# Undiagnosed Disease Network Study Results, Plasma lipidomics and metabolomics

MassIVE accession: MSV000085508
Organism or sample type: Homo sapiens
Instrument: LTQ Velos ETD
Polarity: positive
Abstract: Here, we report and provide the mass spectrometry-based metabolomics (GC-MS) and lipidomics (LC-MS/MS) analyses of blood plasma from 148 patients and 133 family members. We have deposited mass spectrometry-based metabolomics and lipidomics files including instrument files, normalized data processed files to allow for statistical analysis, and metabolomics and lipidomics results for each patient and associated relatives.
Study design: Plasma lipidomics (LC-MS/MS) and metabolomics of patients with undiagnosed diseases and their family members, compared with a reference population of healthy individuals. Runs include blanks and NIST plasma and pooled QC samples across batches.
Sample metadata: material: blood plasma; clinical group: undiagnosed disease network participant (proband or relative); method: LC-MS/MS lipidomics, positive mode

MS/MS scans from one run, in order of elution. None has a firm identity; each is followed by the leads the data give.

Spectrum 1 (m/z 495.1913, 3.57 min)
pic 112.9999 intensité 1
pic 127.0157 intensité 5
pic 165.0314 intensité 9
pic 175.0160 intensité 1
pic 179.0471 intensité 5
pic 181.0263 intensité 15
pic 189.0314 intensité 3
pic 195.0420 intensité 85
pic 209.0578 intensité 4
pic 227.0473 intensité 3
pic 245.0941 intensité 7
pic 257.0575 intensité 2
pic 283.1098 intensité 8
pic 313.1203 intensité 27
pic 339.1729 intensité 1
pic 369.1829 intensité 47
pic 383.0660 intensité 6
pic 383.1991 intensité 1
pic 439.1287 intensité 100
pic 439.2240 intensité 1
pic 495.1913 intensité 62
Mass differences fit C4H8 to 439.1287. Candidate ion formulas, none certain: C21H37O9P2+ (98% of fragment height). Top candidate: [M+H]+ of C21H36O9P2. Assuming C21H37O9P2+: peaks explained: 439.1287 C17H29O9P2+, 383.0660 C13H21O9P2+, 369.1829 C19H30O5P+, 313.1203 C15H22O5P+, 283.1098 C14H20O4P+, 245.0941 C11H18O4P+, 195.0420 C6H12O5P+, 181.0263 C5H10O5P+, 179.0471 C6H12O4P+, 165.0314 C5H10O4P+, 127.0157 C2H8O4P+. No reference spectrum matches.

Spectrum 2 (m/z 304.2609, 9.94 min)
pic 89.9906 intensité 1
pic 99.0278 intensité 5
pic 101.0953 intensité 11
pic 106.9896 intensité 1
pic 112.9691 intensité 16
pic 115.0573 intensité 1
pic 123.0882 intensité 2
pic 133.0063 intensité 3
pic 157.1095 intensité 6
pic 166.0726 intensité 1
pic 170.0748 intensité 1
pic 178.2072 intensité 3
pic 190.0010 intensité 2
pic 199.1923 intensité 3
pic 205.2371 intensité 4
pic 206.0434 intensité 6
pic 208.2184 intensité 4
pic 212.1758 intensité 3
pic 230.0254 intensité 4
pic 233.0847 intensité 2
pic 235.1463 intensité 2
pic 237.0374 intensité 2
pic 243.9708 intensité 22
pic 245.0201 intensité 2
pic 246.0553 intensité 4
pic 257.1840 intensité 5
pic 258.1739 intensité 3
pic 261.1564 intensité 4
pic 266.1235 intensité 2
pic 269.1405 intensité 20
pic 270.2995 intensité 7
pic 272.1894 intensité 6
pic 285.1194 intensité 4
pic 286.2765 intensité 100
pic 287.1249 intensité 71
Ion formula C18H35NNaO+; adduct and structure open. Another ion of the same compound would help confirm this. Some main peaks are unassigned, so the spectrum may be mixed.

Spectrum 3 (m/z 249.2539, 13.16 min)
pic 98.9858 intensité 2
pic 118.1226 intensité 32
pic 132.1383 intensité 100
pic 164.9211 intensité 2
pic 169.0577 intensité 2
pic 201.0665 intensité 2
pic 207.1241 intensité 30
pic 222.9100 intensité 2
Low-mass fragments fit 132.1383 C7H18NO+, 118.1226 C6H16NO+. Formula: undetermined. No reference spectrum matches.

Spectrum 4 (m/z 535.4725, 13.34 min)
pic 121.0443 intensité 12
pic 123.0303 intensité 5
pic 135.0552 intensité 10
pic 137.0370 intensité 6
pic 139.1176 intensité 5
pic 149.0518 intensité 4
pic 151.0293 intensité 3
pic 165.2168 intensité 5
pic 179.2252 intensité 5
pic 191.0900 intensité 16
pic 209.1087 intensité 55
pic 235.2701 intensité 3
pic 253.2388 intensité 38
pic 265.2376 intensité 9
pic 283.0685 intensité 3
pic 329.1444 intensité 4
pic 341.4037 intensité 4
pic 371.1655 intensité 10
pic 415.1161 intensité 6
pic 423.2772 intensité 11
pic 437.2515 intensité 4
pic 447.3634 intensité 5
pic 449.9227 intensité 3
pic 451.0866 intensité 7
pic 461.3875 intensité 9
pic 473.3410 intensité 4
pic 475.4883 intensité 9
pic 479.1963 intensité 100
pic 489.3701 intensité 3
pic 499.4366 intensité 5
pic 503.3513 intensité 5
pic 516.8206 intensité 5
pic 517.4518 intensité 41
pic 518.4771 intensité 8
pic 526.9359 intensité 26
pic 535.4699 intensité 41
Ion formula C34H63O4+; adduct and structure open. A better scan would help confirm this. Some main peaks are unassigned, so the spectrum may be mixed.

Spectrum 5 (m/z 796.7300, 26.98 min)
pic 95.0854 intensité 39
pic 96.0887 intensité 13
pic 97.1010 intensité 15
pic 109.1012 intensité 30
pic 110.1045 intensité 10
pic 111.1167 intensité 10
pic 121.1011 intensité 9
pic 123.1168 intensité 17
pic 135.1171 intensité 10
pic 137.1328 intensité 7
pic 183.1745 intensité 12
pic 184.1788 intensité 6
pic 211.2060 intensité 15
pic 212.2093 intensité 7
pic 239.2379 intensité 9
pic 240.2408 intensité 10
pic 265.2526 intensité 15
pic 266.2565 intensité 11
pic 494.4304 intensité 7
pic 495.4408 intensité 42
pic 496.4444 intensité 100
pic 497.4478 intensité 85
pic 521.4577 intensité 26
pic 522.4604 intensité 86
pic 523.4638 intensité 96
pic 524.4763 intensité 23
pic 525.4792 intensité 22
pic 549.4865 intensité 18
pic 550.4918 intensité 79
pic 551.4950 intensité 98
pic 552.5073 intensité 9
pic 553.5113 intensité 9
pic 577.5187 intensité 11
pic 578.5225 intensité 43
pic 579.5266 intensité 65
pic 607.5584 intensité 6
Tentative composition C49H96NO6+. The selected precursor is its M+2 isotope peak.

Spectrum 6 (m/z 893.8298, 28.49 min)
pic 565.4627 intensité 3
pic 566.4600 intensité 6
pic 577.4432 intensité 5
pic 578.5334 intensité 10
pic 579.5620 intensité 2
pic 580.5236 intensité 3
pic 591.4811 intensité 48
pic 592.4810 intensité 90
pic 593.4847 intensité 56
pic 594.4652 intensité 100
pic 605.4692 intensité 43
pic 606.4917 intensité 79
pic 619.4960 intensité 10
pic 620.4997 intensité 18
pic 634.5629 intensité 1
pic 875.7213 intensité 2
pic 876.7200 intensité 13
Tentative composition C55H109N2O6+. Another ion of the same compound would help confirm this. Some main peaks are unassigned, so the spectrum may be mixed.

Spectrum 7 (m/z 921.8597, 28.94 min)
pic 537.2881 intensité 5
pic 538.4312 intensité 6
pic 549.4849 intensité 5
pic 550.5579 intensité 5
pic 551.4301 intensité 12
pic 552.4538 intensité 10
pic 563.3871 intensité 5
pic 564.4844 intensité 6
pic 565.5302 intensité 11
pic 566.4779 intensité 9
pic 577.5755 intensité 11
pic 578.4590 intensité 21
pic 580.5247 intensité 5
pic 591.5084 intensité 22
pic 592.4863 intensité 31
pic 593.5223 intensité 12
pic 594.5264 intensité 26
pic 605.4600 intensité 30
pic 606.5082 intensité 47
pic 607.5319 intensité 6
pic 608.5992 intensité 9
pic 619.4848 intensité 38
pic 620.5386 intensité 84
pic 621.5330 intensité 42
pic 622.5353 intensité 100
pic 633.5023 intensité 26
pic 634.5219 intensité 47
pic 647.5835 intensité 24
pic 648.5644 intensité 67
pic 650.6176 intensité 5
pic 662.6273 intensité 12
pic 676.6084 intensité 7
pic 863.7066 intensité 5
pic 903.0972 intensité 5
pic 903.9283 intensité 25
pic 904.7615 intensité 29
Tentative composition C57H113N2O6+. Another ion of the same compound would help confirm this.
